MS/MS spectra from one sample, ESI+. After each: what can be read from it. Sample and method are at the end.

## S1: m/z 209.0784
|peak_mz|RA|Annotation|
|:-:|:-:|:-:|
|209.0786|1.000|C9H14NaO4+ precursor|
|107.0492|0.338|C7H7O+ loss of C2H7NaO3|
|151.0754|0.165|C9H11O2+ loss of H3NaO2|
|167.0703|0.141|C9H11O3+ loss of H3NaO|
|95.0492|0.139|C6H7O+ loss of C3H7NaO3|
|169.0862|0.101|C9H13O3+ loss of HNaO|
|135.0805|0.087|C9H11O+ loss of H3NaO3|
|121.0648|0.081|C8H9O+ loss of CH5NaO3|
|163.0754|0.071||
|123.0803|0.061|C8H11O+ loss of CH3NaO3|
|149.0964|0.061||
|192.1018|0.061||
|149.0600|0.055|C9H9O2+ loss of H5NaO2|
|109.0649|0.047|C7H9O+ loss of C2H5NaO3|
|107.0857|0.045|C8H11+ loss of CH3NaO4|
|163.1116|0.042||
|191.1053|0.039||
|93.0701|0.038|C7H9+ loss of C2H5NaO4|
|164.1067|0.036||
|121.1017|0.034||
|181.0854|0.033||
|168.0766|0.032||
|191.0702|0.029||
|105.0700|0.029|C8H9+ loss of CH5NaO4|
|111.0441|0.029|C6H7O2+ loss of C3H7NaO2|
|177.1028|0.027||
|108.0523|0.024||
|131.0854|0.024||
Result: Ion formula probably C9H14NaO4+. Confidence 0.54. It comes off at 234 s.

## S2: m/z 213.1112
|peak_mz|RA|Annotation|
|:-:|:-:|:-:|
|177.0911|1.000|C11H13O2+ loss of 2 H2O|
|135.0805|0.951|C9H11O+ loss of C2H6O3|
|153.0547|0.876|C8H9O3+ loss of C3H8O|
|163.0755|0.599|C10H11O2+ loss of CH6O2|
|195.1016|0.562|C11H15O3+ loss of H2O|
|149.0962|0.552|C10H13O+ loss of CH2O2 + H2O|
|93.0699|0.526|C7H9+ loss of C4H8O4|
|107.0855|0.513|C8H11+ loss of C3H6O4|
|99.0441|0.440|C5H7O2+ loss of C6H10O2|
|121.0648|0.420|C8H9O+ loss of C3H8O3|
|91.0543|0.350|C7H7+ loss of C4H10O4|
|117.0698|0.310|C9H9+ loss of C2H8O4|
|95.0492|0.309|C6H7O+ loss of C5H10O3|
|153.0909|0.294|C9H13O2+ loss of C2H4O2|
|107.0491|0.263|C7H7O+ loss of C4H10O3|
|213.1120|0.251|C11H17O4+ precursor|
|131.0855|0.249|C10H11+ loss of CH6O4|
|159.0807|0.200|C11H11O+ loss of 3 H2O|
|167.1068|0.199|C10H15O2+ loss of CH2O2|
|167.0707|0.196|C9H11O3+ loss of C2H6O|
|139.0753|0.184|C8H11O2+ loss of C3H6O2|
|109.0649|0.180|C7H9O+ loss of C4H8O3|
|178.0944|0.179||
|79.0544|0.164|C6H7+ loss of C5H10O4|
|136.0840|0.121||
|181.0860|0.117|C10H13O3+ loss of CH4O|
|125.0962|0.109|C8H13O+ loss of C3H4O3|
|154.0582|0.104||
Result: Likely formula C11H16O4 ([M+H]+, ion C11H17O4+). Confidence 0.83. It comes off at 235 s.

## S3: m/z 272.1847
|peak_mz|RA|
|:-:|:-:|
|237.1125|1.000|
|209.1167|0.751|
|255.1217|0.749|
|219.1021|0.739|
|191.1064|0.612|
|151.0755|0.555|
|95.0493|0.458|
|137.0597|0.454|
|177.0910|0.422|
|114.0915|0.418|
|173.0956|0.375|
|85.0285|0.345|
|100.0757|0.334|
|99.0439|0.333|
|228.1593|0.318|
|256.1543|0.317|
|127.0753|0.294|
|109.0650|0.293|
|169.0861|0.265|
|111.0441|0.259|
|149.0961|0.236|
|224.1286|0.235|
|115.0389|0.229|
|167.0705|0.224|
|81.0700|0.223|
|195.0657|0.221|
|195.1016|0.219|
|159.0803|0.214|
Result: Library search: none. No confident formula. By mass alone: 115.0389 C5H7O3+, 114.0915 C6H12NO+, 109.0650 C7H9O+, 85.0285 C4H5O2+, 81.0700 C6H9+. It comes off at 245 s.

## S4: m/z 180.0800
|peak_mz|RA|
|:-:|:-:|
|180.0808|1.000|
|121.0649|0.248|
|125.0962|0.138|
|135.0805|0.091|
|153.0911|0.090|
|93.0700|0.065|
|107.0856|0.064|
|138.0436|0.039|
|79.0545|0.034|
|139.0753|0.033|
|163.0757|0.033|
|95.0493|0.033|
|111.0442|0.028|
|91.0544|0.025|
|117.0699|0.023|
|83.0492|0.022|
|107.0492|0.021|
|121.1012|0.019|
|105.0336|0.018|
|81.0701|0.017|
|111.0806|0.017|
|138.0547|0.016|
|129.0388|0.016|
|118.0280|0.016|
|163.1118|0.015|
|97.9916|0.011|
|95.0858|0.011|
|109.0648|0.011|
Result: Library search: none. No confident formula. By mass alone: 117.0699 C9H9+, 107.0856 C8H11+, 91.0544 C7H7+, 79.0545 C6H7+. It comes off at 240 s.

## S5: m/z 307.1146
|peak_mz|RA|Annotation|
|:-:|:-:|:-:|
|307.1146|1.000|C14H20NaO6+ precursor|
|173.0813|0.102|C8H13O4+ loss of C6H7NaO2|
|137.0598|0.097|C8H9O2+ loss of C6H11NaO4|
|155.0704|0.074|C8H11O3+ loss of C6H9NaO3|
|127.0753|0.022|C7H11O2+ loss of C7H9NaO4|
|290.1385|0.022||
|109.0650|0.021|C7H9O+ loss of C7H11NaO5|
|289.1117|0.019||
|275.1384|0.018||
|290.1025|0.015||
|261.1130|0.013||
|276.1224|0.013||
|81.0700|0.012|C6H9+|
|289.1517|0.011||
|111.0439|0.011|C6H7O2+ loss of C8H13NaO4|
|263.1384|0.011||
|262.1074|0.010||
|113.0596|0.010|C6H9O2+ loss of C8H11NaO4|
|187.1114|0.010|C13H15O+ loss of CH5NaO5|
|123.0803|0.009|C8H11O+ loss of C6H9NaO5|
|159.0652|0.009|C7H11O4+ loss of C7H9NaO2|
|151.0752|0.009|C9H11O2+ loss of C5H9NaO4|
|219.1018|0.009|C13H15O3+ loss of CH5NaO3|
|161.0961|0.009|C11H13O+ loss of C3H7NaO5|
|133.1009|0.009|C10H13+ loss of C4H7NaO6|
|243.1019|0.009||
|119.0856|0.009|C9H11+ loss of C5H9NaO6|
|157.1012|0.008|C12H13+ loss of C2H7NaO6|
Result: Ion formula probably C14H20NaO6+. Confidence 0.51. It comes off at 245 s.

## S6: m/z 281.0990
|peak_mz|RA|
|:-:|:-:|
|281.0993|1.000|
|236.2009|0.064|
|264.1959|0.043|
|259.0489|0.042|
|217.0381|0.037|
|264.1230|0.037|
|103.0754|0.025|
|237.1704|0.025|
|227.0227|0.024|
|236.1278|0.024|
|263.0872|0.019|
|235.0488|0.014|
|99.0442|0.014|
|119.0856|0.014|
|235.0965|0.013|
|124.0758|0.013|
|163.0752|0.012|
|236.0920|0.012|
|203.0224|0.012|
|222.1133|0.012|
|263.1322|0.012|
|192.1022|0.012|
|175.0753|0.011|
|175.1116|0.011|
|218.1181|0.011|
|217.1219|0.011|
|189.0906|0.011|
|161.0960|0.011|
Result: Ion formula probably C12H18NaO6+. Another ion of the same compound would help confirm this. It comes off at 232 s.

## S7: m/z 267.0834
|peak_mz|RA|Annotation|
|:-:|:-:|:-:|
|267.0839|1.000|C11H16NaO6+ precursor|
|235.0578|0.173|C10H12NaO5+ loss of CH4O|
|250.1083|0.036||
|117.0545|0.032|C5H9O3+ loss of C6H7NaO3|
|123.0803|0.027|C8H11O+ loss of C3H5NaO5|
|204.1386|0.026||
|236.0611|0.025||
|138.0916|0.025||
|222.1128|0.020||
|203.1067|0.019||
|231.1006|0.019||
|249.1141|0.017||
|107.0854|0.017|C8H11+ loss of C3H5NaO6|
|249.1611|0.016||
|153.0548|0.015|C8H9O3+ loss of C3H7NaO3|
|95.0493|0.014|C6H7O+ loss of C5H9NaO5|
|204.1030|0.014||
|109.0649|0.012|C7H9O+ loss of C4H7NaO5|
|221.1176|0.012||
|161.0961|0.012||
|177.0913|0.012||
|119.0854|0.012|C9H11+ loss of C2H5NaO6|
|111.0442|0.012|C6H7O2+ loss of C5H9NaO4|
|124.0756|0.011||
|105.0700|0.011|C8H9+ loss of C3H7NaO6|
|163.0754|0.011|C10H11O2+ loss of CH5NaO4|
|189.0908|0.011||
|133.0646|0.011|C9H9O+ loss of C2H7NaO5|
Result: Ion formula probably C11H16NaO6+. Confidence 0.59. It comes off at 227 s.

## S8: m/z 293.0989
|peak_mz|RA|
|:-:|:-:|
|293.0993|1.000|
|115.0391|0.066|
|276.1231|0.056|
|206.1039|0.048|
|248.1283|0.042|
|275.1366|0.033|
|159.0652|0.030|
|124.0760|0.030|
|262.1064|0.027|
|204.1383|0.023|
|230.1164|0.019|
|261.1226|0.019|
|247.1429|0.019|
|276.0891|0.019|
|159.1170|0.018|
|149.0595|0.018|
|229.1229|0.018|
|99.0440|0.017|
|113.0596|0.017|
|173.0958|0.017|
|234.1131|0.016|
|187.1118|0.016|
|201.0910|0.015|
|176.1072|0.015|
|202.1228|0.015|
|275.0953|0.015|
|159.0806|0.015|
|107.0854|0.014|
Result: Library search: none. No confident formula. By mass alone: 115.0391 C5H7O3+, 107.0854 C8H11+. It comes off at 230 s.

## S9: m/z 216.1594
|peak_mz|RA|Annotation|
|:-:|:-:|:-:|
|153.0911|1.000|C9H13O2+ loss of C2H9NO|
|181.0859|0.577||
|139.0753|0.512|C8H11O2+ loss of C3H11NO|
|135.0804|0.416|C9H11O+ loss of C2H11NO2|
|199.0968|0.308||
|125.0961|0.250|C8H13O+ loss of C3H9NO2|
|93.0699|0.210|C7H9+ loss of C4H13NO3|
|167.0704|0.178||
|121.0649|0.163|C8H9O+ loss of C3H13NO2|
|149.0599|0.161||
|107.0857|0.100|C8H11+ loss of C3H11NO3|
|163.0753|0.083||
|111.0442|0.073|C6H7O2+ loss of C5H15NO|
|111.0805|0.072|C7H11O+ loss of C4H11NO2|
|97.0648|0.065|C6H9O+ loss of C5H13NO2|
|99.0440|0.064|C5H7O2+ loss of C6H15NO|
|125.0601|0.064||
|109.1015|0.061|C8H13+ loss of C3H9NO3|
|79.0547|0.055|C6H7+ loss of C5H15NO3|
|85.0285|0.054|C4H5O2+ loss of C7H17NO|
|185.0813|0.051||
|81.0702|0.045|C6H9+ loss of C5H13NO3|
|107.0493|0.044|C7H7O+ loss of C4H15NO2|
|119.0858|0.042|C9H11+ loss of C2H11NO3|
|129.0546|0.042|C6H9O3+ loss of C5H13N|
|83.0494|0.042|C5H7O+ loss of C6H15NO2|
|203.0231|0.040||
Result: Likely formula C11H18O3 ([M+NH4]+, ion C11H22NO3+). Confidence 0.86. It comes off at 230 s.

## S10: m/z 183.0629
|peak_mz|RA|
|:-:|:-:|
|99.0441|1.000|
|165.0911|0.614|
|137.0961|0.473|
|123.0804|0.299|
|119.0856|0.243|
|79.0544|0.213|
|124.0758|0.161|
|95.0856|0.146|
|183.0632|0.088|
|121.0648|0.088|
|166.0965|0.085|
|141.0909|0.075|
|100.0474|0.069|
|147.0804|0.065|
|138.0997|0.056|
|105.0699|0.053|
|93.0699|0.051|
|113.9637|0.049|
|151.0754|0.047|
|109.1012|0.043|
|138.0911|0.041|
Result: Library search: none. No confident formula. It comes off at 239 s.

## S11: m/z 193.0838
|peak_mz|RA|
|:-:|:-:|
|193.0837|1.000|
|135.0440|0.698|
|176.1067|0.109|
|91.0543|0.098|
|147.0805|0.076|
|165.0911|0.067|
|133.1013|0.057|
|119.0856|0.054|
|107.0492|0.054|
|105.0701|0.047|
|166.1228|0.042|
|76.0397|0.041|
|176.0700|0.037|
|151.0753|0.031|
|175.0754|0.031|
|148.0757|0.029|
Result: Ion formula probably C9H14NaO3+. It comes off at 229 s.

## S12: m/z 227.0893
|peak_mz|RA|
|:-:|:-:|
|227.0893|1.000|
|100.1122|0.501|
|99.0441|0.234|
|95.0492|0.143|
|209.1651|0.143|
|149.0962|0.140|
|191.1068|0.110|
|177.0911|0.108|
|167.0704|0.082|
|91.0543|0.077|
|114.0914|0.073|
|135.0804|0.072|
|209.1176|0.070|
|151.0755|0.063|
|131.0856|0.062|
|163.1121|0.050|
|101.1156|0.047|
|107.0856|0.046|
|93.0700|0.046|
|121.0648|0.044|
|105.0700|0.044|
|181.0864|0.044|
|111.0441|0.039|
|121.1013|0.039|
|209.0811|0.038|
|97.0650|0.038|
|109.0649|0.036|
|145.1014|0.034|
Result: Composition C9H16NaO5+; not identified further. Another ion of the same compound would help confirm this. It comes off at 247 s.

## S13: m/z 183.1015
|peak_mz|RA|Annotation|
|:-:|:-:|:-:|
|124.0758|1.000||
|123.0805|0.838|C8H11O+ loss of C2H4O2|
|165.0912|0.664|C10H13O2+ loss of H2O|
|137.0961|0.544|C9H13O+ loss of CH2O2|
|95.0856|0.375|C7H11+ loss of C3H4O3|
|183.1019|0.269|C10H15O3+ precursor|
|138.0914|0.267||
|141.0910|0.258|C8H13O2+ loss of C2H2O|
|166.0847|0.255||
|151.0755|0.240|C9H11O2+ loss of CH4O|
|99.0442|0.220|C5H7O2+ loss of C5H8O|
|119.0856|0.200|C9H11+ loss of CH2O2 + H2O|
|113.9638|0.163||
|105.0700|0.163|C8H9+ loss of C2H6O3|
|109.0649|0.145|C7H9O+ loss of C3H6O2|
|93.0700|0.131|C7H9+ loss of C3H6O3|
|79.0544|0.122|C6H7+ loss of C4H8O3|
|101.0234|0.117|C4H5O3+ loss of C6H10|
|147.0805|0.111|C10H11O+ loss of 2 H2O|
|81.0701|0.103|C6H9+ loss of C4H6O3|
|109.1012|0.093|C8H13+ loss of C2H2O3|
|155.1067|0.087|C9H15O2+ loss of CO|
|131.9744|0.080||
|110.0602|0.075||
|95.0492|0.066|C6H7O+ loss of C4H8O2|
|140.0410|0.056||
|166.1226|0.053||
|138.1001|0.052||
Result: Composition C10H15O3+; not identified further. Confidence 1.00. It comes off at 243 s.

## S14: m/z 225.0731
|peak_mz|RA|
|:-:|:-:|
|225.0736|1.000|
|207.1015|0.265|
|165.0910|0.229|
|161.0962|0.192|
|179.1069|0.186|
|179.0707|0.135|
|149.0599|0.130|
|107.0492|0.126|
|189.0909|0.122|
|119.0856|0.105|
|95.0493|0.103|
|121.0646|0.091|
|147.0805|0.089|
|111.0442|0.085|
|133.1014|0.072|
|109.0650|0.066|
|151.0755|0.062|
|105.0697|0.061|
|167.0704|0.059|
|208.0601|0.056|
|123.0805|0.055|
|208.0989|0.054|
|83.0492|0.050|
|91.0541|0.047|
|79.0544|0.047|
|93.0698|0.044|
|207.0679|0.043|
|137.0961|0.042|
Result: Ion formula probably C9H14NaO5+. It comes off at 230 s.

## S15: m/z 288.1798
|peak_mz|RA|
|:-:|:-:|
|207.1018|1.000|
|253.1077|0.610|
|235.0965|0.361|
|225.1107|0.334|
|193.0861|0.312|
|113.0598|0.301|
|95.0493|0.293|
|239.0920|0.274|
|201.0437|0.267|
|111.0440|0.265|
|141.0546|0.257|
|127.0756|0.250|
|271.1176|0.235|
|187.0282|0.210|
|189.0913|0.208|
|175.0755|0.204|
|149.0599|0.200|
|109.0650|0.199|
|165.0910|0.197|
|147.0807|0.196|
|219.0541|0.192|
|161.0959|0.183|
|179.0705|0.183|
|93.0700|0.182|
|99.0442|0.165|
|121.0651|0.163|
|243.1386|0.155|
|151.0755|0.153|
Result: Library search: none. No confident formula. By mass alone: 127.0756 C7H11O2+, 95.0493 C6H7O+, 93.0700 C7H9+. It comes off at 237 s.

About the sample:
Source given for the study: environmental samples
Mass spectrometer: Q Exactive
Preparation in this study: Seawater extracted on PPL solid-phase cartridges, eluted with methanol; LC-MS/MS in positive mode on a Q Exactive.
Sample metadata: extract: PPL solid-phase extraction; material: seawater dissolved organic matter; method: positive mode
Dataset: Marine DOM Hawaii K-Bay Survey
Keywords: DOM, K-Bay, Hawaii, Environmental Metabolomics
